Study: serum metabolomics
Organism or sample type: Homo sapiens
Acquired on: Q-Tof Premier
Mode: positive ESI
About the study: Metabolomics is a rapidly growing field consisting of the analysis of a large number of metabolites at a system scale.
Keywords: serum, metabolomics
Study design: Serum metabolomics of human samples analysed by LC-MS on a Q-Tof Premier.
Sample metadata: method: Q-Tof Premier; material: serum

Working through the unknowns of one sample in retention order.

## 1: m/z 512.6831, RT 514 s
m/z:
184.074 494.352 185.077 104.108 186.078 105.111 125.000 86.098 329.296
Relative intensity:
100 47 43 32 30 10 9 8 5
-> Small ions: 104.108 C5H14NO+, 86.098 C5H12N+. Often a marker: 104.108 (choline); isomers are possible. Formula: undetermined. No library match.

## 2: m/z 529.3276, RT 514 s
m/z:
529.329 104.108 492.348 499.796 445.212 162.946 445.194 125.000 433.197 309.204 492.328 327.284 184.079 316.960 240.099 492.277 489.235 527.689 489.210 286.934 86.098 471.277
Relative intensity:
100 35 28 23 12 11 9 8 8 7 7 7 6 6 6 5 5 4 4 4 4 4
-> Small ions: 104.108 C5H14NO+, 86.098 C5H12N+. Often a marker: 104.108 (choline); isomers are possible. Formula: undetermined. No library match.

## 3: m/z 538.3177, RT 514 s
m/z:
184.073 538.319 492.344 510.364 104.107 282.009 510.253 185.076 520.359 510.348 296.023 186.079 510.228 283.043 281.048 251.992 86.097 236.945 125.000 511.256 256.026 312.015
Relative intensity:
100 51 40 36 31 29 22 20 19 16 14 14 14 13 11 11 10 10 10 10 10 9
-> Small ions: 104.107 C5H14NO+, 86.097 C5H12N+. Often a marker: 104.107 (choline); isomers are possible. Formula: undetermined. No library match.
